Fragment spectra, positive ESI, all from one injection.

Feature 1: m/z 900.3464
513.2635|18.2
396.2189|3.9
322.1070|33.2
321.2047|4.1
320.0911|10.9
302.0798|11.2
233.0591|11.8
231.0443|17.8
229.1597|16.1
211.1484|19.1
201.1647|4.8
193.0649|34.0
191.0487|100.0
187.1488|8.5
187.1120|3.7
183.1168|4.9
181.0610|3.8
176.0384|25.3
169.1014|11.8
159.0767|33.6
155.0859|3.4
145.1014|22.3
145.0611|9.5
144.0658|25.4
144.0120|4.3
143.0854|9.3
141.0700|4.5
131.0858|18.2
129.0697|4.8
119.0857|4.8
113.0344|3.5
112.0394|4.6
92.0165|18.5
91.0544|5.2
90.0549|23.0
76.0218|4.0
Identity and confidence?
Small ions: 169.1014 C13H13+, 159.0767 C6H11N2O3+, 145.1014 C11H13+, 145.0611 C5H9N2O3+, 144.0658 C6H10NO3+, 143.0854 C11H11+, 131.0858 C10H11+, 91.0544 C7H7+, 90.0549 C3H8NO2+. Elutes at 6.7 min.

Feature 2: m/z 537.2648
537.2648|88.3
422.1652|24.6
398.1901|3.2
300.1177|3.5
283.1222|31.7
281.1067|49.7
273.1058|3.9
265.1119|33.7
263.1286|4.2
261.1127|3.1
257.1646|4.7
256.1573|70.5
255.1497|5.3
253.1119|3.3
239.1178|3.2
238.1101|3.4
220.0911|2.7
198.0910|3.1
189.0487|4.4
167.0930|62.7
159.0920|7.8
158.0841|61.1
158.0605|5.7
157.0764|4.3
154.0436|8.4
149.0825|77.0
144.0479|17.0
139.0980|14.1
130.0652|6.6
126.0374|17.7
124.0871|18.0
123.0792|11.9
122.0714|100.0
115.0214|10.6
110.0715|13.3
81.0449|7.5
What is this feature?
Small ions: 167.0930 C7H11N4O+, 159.0920 C10H11N2+, 149.0825 C7H9N4+, 139.0980 C6H11N4+, 130.0652 C9H8N+, 124.0871 C6H10N3+, 122.0714 C6H8N3+, 110.0715 C5H8N3+, 81.0449 C4H5N2+. Formula candidates: C28H37N6O3S+ 0.13. Elutes at 6.7 min.

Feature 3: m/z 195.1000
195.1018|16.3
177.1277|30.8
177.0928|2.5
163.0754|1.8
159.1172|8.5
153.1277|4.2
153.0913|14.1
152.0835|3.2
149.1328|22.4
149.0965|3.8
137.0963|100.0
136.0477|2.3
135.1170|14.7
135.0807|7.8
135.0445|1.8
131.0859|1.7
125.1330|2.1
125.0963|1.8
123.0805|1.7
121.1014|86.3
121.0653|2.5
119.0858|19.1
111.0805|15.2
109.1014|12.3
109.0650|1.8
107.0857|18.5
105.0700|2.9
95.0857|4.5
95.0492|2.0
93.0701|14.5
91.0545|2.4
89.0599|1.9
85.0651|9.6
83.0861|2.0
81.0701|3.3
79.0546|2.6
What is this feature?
Best ion formula, uncertain: C9H16NaO3+. This spectrum alone may not be enough to confirm it. Estimated probability 0.71. Elutes at 6.7 min.
Assigned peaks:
  195.1018 precursor
  153.0913 C9H13O2+ (H3NaO lost)
  137.0963 C9H13O+ (H3NaO2 lost)
  135.0807 C9H11O+ (H5NaO2 lost)
  121.1014 C9H13+ (H3NaO3 lost)
  119.0858 C9H11+ (H5NaO3 lost)
  111.0805 C7H11O+ (C2H5NaO2 lost)
  109.1014 C8H13+ (CH3NaO3 lost)
  107.0857 C8H11+ (CH5NaO3 lost)
  95.0857 C7H11+ (C2H5NaO3 lost)
  93.0701 C7H9+ (C2H7NaO3 lost)
  85.0651 C5H9O+ (C4H7NaO2 lost)

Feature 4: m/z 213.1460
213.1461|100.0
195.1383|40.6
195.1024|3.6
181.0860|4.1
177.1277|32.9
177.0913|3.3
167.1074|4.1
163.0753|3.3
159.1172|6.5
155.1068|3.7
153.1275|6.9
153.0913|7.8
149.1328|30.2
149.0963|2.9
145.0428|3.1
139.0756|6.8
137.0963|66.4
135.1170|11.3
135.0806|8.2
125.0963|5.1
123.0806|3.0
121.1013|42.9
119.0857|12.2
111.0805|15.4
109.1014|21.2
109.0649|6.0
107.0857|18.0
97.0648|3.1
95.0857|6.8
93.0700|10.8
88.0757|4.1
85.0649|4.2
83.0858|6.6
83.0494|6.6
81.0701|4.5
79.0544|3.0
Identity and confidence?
Best ion formula, uncertain: C10H22NaO3+. Another ion of the same compound would help confirm this. Elutes at 6.7 min.

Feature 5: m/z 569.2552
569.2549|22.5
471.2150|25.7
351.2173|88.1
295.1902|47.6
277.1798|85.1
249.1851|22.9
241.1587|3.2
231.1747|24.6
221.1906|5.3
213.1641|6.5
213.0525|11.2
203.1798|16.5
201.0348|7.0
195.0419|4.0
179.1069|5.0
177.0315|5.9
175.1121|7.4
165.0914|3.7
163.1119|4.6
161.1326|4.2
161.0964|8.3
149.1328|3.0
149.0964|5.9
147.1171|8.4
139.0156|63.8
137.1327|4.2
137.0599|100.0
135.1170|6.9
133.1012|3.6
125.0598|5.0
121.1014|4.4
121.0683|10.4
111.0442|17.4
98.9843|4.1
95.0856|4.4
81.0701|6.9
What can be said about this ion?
Small ions: 149.0964 C10H13O+, 147.1171 C11H15+, 137.0599 C8H9O2+, 135.1170 C10H15+, 125.0598 C7H9O2+, 111.0442 C6H7O2+, 81.0701 C6H9+. Formula candidates: C27H46KO8S+ 0.10. Elutes at 6.7 min.

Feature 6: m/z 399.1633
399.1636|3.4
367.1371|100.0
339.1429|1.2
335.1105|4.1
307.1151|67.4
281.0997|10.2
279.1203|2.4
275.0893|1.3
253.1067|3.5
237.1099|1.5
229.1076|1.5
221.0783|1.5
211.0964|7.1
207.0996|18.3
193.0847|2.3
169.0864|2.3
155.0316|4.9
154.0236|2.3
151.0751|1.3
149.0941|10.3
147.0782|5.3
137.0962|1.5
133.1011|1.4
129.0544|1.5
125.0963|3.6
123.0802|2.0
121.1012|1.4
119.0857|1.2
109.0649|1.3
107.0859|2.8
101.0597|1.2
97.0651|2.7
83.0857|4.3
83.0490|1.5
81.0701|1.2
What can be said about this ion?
Likely formula C17H28O9 ([M+Na]+, ion C17H28NaO9+). Estimated probability 0.82. Elutes at 6.8 min.
Assigned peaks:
  399.1636 precursor
  367.1371 C16H24NaO8+ (CH4O lost)
  307.1151 C14H20NaO6+ (C3H8O3 lost)
  281.0997 C12H18NaO6+ (C5H10O3 lost)
  211.0964 C11H15O4+ (C6H13NaO5 lost)
  207.0996 C10H16NaO3+ (C7H12O6 lost)
  155.0316 C5H8NaO4+
  149.0941 C8H14NaO+
  147.0782 C8H12NaO+
  83.0857 C6H11+

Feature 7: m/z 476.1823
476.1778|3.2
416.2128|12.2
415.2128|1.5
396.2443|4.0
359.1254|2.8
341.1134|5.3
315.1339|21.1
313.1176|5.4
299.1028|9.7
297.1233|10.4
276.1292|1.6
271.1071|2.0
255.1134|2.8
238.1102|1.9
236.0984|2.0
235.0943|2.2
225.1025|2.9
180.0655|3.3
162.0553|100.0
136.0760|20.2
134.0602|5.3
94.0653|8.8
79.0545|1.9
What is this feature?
Best ion formula, uncertain: C26H26N3O6+. Estimated probability 0.53. Elutes at 6.8 min.
Assigned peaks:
  476.1778 precursor
  341.1134 C18H17N2O5+ (C8H9NO lost)
  315.1339 C17H19N2O4+ (C9H7NO2 lost)
  299.1028 C16H15N2O4+ (C10H11NO2 lost)
  297.1233 C17H17N2O3+ (C9H9NO3 lost)
  162.0553 C9H8NO2+
  136.0760 C8H10NO+
  134.0602 C8H8NO+
  94.0653 C6H8N+

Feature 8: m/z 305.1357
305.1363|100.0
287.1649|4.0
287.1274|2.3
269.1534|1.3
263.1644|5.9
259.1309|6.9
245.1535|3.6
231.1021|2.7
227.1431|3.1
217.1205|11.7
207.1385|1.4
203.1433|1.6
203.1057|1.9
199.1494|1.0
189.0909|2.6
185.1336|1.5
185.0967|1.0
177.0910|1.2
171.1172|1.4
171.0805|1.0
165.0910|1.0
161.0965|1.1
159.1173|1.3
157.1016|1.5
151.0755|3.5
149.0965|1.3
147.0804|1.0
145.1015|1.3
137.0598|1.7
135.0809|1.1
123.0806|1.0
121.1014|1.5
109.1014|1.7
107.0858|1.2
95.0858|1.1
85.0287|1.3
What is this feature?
Likely formula C15H22O5 ([M+Na]+, ion C15H22NaO5+). This scan alone may not settle the call. Estimated probability 0.87. Elutes at 6.8 min.
Assigned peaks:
  305.1363 precursor
  259.1309 C14H20NaO3+ (CH2O2 lost)
  231.1021 C14H15O3+ (CH7NaO2 lost)
  217.1205 C12H18NaO2+ (C3H4O3 lost)
  207.1385 C13H19O2+ (C2H3NaO3 lost)
  203.1433 C14H19O+ (CH3NaO4 lost)
  189.0909 C12H13O2+ (C3H9NaO3 lost)
  185.1336 C14H17+ (CH5NaO5 lost)
  185.0967 C13H13O+ (C2H9NaO4 lost)
  177.0910 C11H13O2+ (C4H9NaO3 lost)
  171.1172 C13H15+ (C2H7NaO5 lost)
  171.0805 C12H11O+ (C3H11NaO4 lost)
  165.0910 C10H13O2+ (C5H9NaO3 lost)
  161.0965 C11H13O+ (C4H9NaO4 lost)
  159.1173 C12H15+ (C3H7NaO5 lost)
  157.1016 C12H13+ (C3H9NaO5 lost)
  151.0755 C9H11O2+ (C6H11NaO3 lost)
  149.0965 C10H13O+ (C5H9NaO4 lost)
  147.0804 C10H11O+ (C5H11NaO4 lost)
  145.1015 C11H13+ (C4H9NaO5 lost)
  137.0598 C8H9O2+ (C7H13NaO3 lost)
  135.0809 C9H11O+ (C6H11NaO4 lost)
  123.0806 C8H11O+ (C7H11NaO4 lost)
  121.1014 C9H13+ (C6H9NaO5 lost)
  109.1014 C8H13+ (C7H9NaO5 lost)
  107.0858 C8H11+ (C7H11NaO5 lost)
  95.0858 C7H11+
  85.0287 C4H5O2+
Structure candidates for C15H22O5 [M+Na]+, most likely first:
  artemisinin, CC1CCC2C(C)C(=O)OC3OC4(C)CCC1C32OO4: 0.16
  CC(=O)C1CCC(C)C2CCC3(C)OC(OC=O)C12O3: 0.07
  CC1CCC2(O)C(C)(O)C(=O)OC23CC(C)(C)C2OC123: 0.03
  other: 0.74

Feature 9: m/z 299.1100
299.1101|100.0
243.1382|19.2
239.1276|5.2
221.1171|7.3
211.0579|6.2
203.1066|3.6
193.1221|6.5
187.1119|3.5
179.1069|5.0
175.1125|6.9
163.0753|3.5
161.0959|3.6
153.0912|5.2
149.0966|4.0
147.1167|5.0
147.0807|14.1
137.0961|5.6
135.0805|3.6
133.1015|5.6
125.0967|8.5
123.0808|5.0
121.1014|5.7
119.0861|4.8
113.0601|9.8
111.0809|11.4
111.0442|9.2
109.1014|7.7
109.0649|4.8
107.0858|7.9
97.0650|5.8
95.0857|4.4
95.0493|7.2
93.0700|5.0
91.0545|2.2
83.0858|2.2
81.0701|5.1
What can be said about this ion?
Best ion formula, uncertain: C12H20NaO7+. Another ion of the same compound would help confirm this. Estimated probability 0.67. Elutes at 6.8 min.
Assigned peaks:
  299.1101 precursor
  211.0579 C8H12NaO5+ (C4H8O2 lost)
  179.1069 C11H15O2+ (CH5NaO5 lost)
  163.0753 C10H11O2+ (C2H9NaO5 lost)
  161.0959 C11H13O+ (CH7NaO6 lost)
  153.0912 C9H13O2+ (C3H7NaO5 lost)
  149.0966 C10H13O+ (C2H7NaO6 lost)
  147.1167 C11H15+ (CH5NaO7 lost)
  147.0807 C10H11O+ (C2H9NaO6 lost)
  137.0961 C9H13O+ (C3H7NaO6 lost)
  135.0805 C9H11O+ (C3H9NaO6 lost)
  133.1015 C10H13+ (C2H7NaO7 lost)
  125.0967 C8H13O+ (C4H7NaO6 lost)
  123.0808 C8H11O+ (C4H9NaO6 lost)
  121.1014 C9H13+ (C3H7NaO7 lost)
  119.0861 C9H11+ (C3H9NaO7 lost)
  113.0601 C6H9O2+ (C6H11NaO5 lost)
  111.0809 C7H11O+ (C5H9NaO6 lost)
  111.0442 C6H7O2+ (C6H13NaO5 lost)
  109.1014 C8H13+ (C4H7NaO7 lost)
  109.0649 C7H9O+ (C5H11NaO6 lost)
  107.0858 C8H11+ (C4H9NaO7 lost)
  97.0650 C6H9O+
  95.0857 C7H11+
  95.0493 C6H7O+
  93.0700 C7H9+
  91.0545 C7H7+
  83.0858 C6H11+
  81.0701 C6H9+

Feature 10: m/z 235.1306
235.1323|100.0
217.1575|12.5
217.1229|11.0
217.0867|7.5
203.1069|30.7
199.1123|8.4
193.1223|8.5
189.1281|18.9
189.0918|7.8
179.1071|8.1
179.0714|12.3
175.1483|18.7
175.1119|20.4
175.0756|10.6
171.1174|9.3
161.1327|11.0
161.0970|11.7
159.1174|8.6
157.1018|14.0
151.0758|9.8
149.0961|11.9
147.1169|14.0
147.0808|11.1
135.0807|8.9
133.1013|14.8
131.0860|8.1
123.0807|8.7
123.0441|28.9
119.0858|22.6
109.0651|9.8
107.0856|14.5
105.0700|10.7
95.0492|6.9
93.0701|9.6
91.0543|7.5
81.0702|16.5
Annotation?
Small ions: 123.0807 C8H11O+, 109.0651 C7H9O+, 107.0856 C8H11+, 95.0492 C6H7O+, 93.0701 C7H9+, 81.0702 C6H9+. Elutes at 6.8 min.

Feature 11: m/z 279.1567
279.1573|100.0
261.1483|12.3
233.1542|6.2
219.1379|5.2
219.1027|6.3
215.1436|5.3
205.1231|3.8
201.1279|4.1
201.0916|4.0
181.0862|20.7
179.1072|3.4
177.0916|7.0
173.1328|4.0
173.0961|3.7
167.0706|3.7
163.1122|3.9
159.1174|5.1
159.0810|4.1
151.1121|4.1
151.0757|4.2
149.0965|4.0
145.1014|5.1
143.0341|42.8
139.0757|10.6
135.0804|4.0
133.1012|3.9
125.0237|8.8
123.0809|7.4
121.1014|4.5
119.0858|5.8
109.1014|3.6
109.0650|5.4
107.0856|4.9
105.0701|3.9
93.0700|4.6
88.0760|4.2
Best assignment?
Best ion formula, uncertain: C14H24NaO4+. This scan alone may not settle the call. Estimated probability 0.71. Elutes at 6.9 min.
Assigned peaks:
  279.1573 precursor
  219.1379 C14H19O2+ (H5NaO2 lost)
  205.1231 C13H17O2+ (CH7NaO2 lost)
  201.1279 C14H17O+ (H7NaO3 lost)
  181.0862 C10H13O3+ (C4H11NaO lost)
  179.1072 C11H15O2+ (C3H9NaO2 lost)
  177.0916 C11H13O2+ (C3H11NaO2 lost)
  173.1328 C13H17+ (CH7NaO4 lost)
  173.0961 C12H13O+ (C2H11NaO3 lost)
  167.0706 C9H11O3+ (C5H13NaO lost)
  163.1122 C11H15O+ (C3H9NaO3 lost)
  159.1174 C12H15+ (C2H9NaO4 lost)
  159.0810 C11H11O+ (C3H13NaO3 lost)
  151.1121 C10H15O+ (C4H9NaO3 lost)
  151.0757 C9H11O2+ (C5H13NaO2 lost)
  149.0965 C10H13O+ (C4H11NaO3 lost)
  145.1014 C11H13+ (C3H11NaO4 lost)
  143.0341 C6H7O4+ (C8H17Na lost)
  139.0757 C8H11O2+ (C6H13NaO2 lost)
  135.0804 C9H11O+ (C5H13NaO3 lost)
  133.1012 C10H13+ (C4H11NaO4 lost)
  125.0237 C6H5O3+ (C8H19NaO lost)
  123.0809 C8H11O+ (C6H13NaO3 lost)
  121.1014 C9H13+ (C5H11NaO4 lost)
  119.0858 C9H11+ (C5H13NaO4 lost)
  109.1014 C8H13+ (C6H11NaO4 lost)
  109.0650 C7H9O+ (C7H15NaO3 lost)
  107.0856 C8H11+ (C6H13NaO4 lost)
  105.0701 C8H9+ (C6H15NaO4 lost)
  93.0700 C7H9+ (C7H15NaO4 lost)

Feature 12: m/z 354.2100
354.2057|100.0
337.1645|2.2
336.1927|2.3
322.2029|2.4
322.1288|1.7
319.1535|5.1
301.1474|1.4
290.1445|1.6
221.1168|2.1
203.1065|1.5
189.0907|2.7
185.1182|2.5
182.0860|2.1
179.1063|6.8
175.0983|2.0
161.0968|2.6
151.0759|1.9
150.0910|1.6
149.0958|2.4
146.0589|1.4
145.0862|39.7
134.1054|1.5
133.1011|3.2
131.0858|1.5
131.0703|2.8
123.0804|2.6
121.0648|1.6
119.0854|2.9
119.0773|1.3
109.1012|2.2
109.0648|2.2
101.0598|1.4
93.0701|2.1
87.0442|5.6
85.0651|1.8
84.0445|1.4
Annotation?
Formula candidates: C19H32NO3S+ 0.68. The first would be C19H31NO3S as [M+H]+. Assuming C19H32NO3S+: peaks explained: 221.1168 C13H17O3+, 189.0907 C12H13O2+, 185.1182 C10H17O3+, 179.1063 C11H15O2+, 161.0968 C11H13O+, 151.0759 C9H11O2+, 149.0958 C10H13O+, 145.0862 C7H13O3+, 133.1011 C10H13+, 131.0703 C6H11O3+, 123.0804 C8H11O+, 119.0854 C9H11+, 109.1012 C8H13+, 109.0648 C7H9O+, 93.0701 C7H9+, 87.0442 C4H7O2+, 85.0651 C5H9O+. Elutes at 6.9 min.

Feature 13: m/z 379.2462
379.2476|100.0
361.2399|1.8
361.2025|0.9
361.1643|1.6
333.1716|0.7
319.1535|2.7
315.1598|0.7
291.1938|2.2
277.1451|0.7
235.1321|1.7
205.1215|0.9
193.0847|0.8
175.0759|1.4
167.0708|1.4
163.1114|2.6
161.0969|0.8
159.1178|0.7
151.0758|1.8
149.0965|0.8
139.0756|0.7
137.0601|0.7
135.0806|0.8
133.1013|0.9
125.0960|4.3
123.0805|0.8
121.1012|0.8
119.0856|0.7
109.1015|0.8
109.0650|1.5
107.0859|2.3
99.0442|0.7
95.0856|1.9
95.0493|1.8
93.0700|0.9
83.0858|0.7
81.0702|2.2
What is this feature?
Best ion formula, uncertain: C20H36NaO5+. This scan alone may not settle the call. Estimated probability 0.85. Elutes at 6.9 min.
Assigned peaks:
  379.2476 precursor
  291.1938 C16H28NaO3+ (C4H8O2 lost)
  193.0847 C9H14NaO3+ (C11H22O2 lost)
  175.0759 C11H11O2+
  167.0708 C9H11O3+
  163.1114 C11H15O+
  161.0969 C11H13O+
  159.1178 C12H15+
  151.0758 C9H11O2+
  149.0965 C10H13O+
  139.0756 C8H11O2+
  137.0601 C8H9O2+
  135.0806 C9H11O+
  133.1013 C10H13+
  125.0960 C8H13O+
  123.0805 C8H11O+
  121.1012 C9H13+
  119.0856 C9H11+
  109.1015 C8H13+
  109.0650 C7H9O+
  107.0859 C8H11+
  99.0442 C5H7O2+
  95.0856 C7H11+
  95.0493 C6H7O+
  93.0700 C7H9+
  83.0858 C6H11+
  81.0702 C6H9+

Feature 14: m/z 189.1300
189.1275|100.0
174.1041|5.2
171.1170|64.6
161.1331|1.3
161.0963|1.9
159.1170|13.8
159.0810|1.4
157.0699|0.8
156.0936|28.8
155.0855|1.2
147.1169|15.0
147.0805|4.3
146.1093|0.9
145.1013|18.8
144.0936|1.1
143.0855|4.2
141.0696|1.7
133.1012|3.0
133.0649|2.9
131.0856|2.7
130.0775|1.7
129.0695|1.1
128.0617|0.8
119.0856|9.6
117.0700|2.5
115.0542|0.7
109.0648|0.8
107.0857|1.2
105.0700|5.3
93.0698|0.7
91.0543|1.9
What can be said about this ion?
Likely formula C13H16O ([M+H]+, ion C13H17O+). Estimated probability 0.72. Elutes at 6.9 min.
Assigned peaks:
  189.1275 precursor
  171.1170 C13H15+ (H2O lost)
  159.1170 C12H15+ (CH2O lost)
  156.0936 C12H12+•
  147.1169 C11H15+ (C2H2O lost)
  147.0805 C10H11O+ (C3H6 lost)
  145.1013 C11H13+ (C2H4O lost)
  143.0855 C11H11+ (C2H6O lost)
  133.1012 C10H13+ (C3H4O lost)
  133.0649 C9H9O+ (C4H8 lost)
  131.0856 C10H11+ (C3H6O lost)
  119.0856 C9H11+ (C4H6O lost)
  105.0700 C8H9+ (C5H8O lost)

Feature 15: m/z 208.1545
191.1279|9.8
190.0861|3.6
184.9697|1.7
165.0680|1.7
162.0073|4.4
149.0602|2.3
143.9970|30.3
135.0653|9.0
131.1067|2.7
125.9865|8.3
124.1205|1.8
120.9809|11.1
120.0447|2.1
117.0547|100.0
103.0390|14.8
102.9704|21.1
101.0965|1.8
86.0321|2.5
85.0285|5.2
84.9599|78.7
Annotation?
Likely formula C9H18O4 ([M+NH4]+, ion C9H22NO4+). Much of the strong signal is not assigned to this ion. Elutes at 6.9 min.

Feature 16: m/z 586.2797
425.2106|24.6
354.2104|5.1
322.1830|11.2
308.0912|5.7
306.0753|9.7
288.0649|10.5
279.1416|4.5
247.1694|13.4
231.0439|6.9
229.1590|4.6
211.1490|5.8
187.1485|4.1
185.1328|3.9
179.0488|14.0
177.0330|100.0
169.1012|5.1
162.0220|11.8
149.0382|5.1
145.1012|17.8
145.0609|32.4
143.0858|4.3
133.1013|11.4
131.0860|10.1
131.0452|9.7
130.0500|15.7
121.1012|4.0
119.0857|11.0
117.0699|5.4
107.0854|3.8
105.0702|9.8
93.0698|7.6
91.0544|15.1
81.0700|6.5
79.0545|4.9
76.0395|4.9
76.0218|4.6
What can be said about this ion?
Best ion formula, uncertain: C27H44N3O9S+. Estimated probability 0.79. Elutes at 7.0 min.
Assigned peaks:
  425.2106 C21H33N2O5S+ (C6H11NO4 lost)
  354.2104 C19H32NO3S+
  322.1830 C18H28NO2S+
  308.0912 C10H18N3O6S+
  306.0753 C10H16N3O6S+
  288.0649 C10H14N3O5S+
  279.1416 C16H23O2S+
  247.1694 C16H23O2+
  229.1590 C16H21O+
  211.1490 C16H19+
  187.1485 C14H19+
  169.1012 C13H13+
  162.0220 C5H8NO3S+
  145.1012 C11H13+
  145.0609 C5H9N2O3+
  143.0858 C11H11+
  133.1013 C10H13+
  131.0860 C10H11+
  131.0452 C4H7N2O3+
  130.0500 C5H8NO3+
  119.0857 C9H11+
  117.0699 C9H9+
  105.0702 C8H9+
  93.0698 C7H9+
  91.0544 C7H7+
  81.0700 C6H9+
  79.0545 C6H7+
  76.0395 C2H6NO2+
  76.0218 C2H6NS+

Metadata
Organism: Pseudo-nitzschia galaxiae
Acquired on: Q-Exactive
Material: culture dissolved organic matter
Extract: unfiltered
Data set: Pseudonitzschia Metabolomes
Tags: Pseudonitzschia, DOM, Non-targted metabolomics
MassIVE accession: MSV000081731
